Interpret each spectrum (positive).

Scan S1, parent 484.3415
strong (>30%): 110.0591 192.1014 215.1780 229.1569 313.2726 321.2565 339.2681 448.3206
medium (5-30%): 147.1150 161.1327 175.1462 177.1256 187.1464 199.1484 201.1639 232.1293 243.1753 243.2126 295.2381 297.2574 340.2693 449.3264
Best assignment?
Ion C30H46NO4+, likely [M+H]+ of C30H45NO4; structure open. Class: Steroids and steroid derivatives. Elutes at 9.5 min.
Possible structures for C30H45NO4 [M+H]+ (probability): CC(CCC(=O)Nc1ccccc1O)C1CCC2C3CCC4CC(O)CCC4(C)C3CC(O)C12C (in silico) 13%; none of these 87%
Peaks: 321.2565 C24H33+; 313.2726 C19H37O3+; 229.1569 C16H21O+; 215.1780 C16H23+; 192.1014 C11H14NO2+; 187.1464 C14H19+; 177.1256 C12H17O+; 161.1327 C12H17+; 110.0591 C6H8NO+

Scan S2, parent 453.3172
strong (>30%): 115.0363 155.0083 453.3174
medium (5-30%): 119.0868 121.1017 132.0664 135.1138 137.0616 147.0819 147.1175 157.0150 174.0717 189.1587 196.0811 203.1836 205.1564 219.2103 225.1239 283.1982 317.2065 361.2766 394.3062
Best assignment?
Tentative composition C24H46NaO6+. The call may need more than this one scan. Elutes at 9.6 min.

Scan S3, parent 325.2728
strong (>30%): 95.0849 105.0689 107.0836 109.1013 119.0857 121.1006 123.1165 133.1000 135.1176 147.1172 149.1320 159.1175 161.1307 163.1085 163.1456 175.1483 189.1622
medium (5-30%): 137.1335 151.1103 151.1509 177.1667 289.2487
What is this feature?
Tentative composition C20H37O3+. Elutes at 9.6 min.

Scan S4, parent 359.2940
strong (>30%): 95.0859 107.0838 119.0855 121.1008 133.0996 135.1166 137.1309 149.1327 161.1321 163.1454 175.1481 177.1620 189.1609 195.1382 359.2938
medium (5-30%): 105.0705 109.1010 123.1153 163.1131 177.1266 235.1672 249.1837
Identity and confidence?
Ion formula C24H39O2+; adduct and structure open. This scan alone may not settle the call. Elutes at 9.7 min.
Peaks: 359.2938 precursor; 249.1837 C16H25O2+; 235.1672 C15H23O2+; 177.1620 C13H21+; 177.1266 C12H17O+; 175.1481 C13H19+; 161.1321 C12H17+; 149.1327 C11H17+; 137.1309 C10H17+; 135.1166 C10H15+; 133.0996 C10H13+; 123.1153 C9H15+; 121.1008 C9H13+; 119.0855 C9H11+; 109.1010 C8H13+; 95.0859 C7H11+

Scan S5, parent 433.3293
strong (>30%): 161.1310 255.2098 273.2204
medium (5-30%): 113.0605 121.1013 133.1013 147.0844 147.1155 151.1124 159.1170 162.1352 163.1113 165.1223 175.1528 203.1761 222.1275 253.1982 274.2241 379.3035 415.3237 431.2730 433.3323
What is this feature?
Ion C27H45O4+, likely [M+H]+ of C27H44O4; structure open. This scan alone may not settle the call. Elutes at 9.7 min.
Peaks: 433.3323 precursor; 273.2204 C19H29O+; 255.2098 C19H27+; 163.1113 C11H15O+; 161.1310 C12H17+; 159.1170 C12H15+; 147.1155 C11H15+; 133.1013 C10H13+; 121.1013 C9H13+

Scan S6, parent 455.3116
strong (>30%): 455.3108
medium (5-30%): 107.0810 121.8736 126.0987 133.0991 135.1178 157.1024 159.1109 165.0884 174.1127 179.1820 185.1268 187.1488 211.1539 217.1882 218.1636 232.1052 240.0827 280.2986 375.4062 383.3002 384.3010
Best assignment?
Tentative composition C27H44NaO4+. Another ion of the same compound would help confirm this. Elutes at 9.8 min.

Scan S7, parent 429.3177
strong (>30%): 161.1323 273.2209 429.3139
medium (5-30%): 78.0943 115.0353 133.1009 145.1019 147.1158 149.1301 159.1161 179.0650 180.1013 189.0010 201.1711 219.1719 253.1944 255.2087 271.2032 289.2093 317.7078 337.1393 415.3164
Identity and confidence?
Low-mass fragments fit 159.1161 C12H15+, 147.1158 C11H15+, 133.1009 C10H13+. Elutes at 9.8 min.

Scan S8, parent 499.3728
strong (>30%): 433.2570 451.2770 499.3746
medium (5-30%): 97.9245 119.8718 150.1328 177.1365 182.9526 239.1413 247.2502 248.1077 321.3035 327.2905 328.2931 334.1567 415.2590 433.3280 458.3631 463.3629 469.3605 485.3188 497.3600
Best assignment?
Losses from the precursor: CH2O to 469.3605. Elutes at 9.9 min.

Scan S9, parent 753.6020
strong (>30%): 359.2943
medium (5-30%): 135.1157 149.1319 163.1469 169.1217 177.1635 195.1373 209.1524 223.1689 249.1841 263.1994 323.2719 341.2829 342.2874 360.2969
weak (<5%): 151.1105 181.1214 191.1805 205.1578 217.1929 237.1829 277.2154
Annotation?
Ion formula C48H81O6+; adduct and structure open. Elutes at 9.9 min.

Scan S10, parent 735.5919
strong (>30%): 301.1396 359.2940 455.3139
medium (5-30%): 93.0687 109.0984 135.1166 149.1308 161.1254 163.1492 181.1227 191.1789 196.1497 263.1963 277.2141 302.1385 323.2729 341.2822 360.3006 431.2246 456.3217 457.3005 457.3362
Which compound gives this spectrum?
Tentative composition C48H79O5+. This scan alone may not settle the call. Elutes at 10.0 min.

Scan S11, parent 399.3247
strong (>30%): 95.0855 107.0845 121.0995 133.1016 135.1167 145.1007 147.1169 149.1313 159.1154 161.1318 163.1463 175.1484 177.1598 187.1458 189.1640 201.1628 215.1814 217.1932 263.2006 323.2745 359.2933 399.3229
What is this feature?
Ion formula C27H43O2+; adduct and structure open. Elutes at 10.0 min.

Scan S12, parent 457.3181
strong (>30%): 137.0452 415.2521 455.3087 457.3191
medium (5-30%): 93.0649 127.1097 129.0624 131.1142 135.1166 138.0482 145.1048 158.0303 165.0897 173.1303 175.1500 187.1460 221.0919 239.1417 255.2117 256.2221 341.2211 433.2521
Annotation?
Low-mass fragments fit 137.0452 C5H5N4O+, 135.1166 C10H15+. Elutes at 10.0 min.

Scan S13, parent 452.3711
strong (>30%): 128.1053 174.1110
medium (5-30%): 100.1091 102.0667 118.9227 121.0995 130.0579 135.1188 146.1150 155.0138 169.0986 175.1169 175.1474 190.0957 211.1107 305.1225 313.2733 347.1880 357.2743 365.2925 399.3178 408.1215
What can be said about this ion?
Unassigned. Elutes at 10.1 min.

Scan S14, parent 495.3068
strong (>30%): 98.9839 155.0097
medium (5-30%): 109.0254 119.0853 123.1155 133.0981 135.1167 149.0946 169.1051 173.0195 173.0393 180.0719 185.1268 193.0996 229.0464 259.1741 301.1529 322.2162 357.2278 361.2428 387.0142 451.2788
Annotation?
A weak lead: LPG O-18:2, C24H47O8P, [M+H]+. Elutes at 10.1 min.
Peaks: 451.2788 C22H44O7P+; 229.0464 C6H14O7P+; 193.0996 C15H13+; 173.0195 C3H10O6P+; 155.0097 C3H8O5P+; 149.0946 C10H13O+; 135.1167 C10H15+; 123.1155 C9H15+; 119.0853 C9H11+; 98.9839 H4O4P+

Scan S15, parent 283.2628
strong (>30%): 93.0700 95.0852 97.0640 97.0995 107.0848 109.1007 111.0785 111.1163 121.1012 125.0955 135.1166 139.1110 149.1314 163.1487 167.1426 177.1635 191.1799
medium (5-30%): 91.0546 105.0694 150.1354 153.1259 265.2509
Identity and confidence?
Ion C18H35O2+, likely [M+H]+ of C18H34O2; structure open. Elutes at 10.2 min.
Peaks: 265.2509 C18H33O+; 167.1426 C11H19O+; 153.1259 C10H17O+; 149.1314 C11H17+; 139.1110 C9H15O+; 135.1166 C10H15+; 125.0955 C8H13O+; 121.1012 C9H13+; 111.1163 C8H15+; 109.1007 C8H13+; 107.0848 C8H11+; 105.0694 C8H9+; 97.0640 C6H9O+; 95.0852 C7H11+; 93.0700 C7H9+; 91.0546 C7H7+

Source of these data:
Listed for the study as a whole: Homo sapiens, Rattus norvegicus
Mass spectrometer: maXis
Preparation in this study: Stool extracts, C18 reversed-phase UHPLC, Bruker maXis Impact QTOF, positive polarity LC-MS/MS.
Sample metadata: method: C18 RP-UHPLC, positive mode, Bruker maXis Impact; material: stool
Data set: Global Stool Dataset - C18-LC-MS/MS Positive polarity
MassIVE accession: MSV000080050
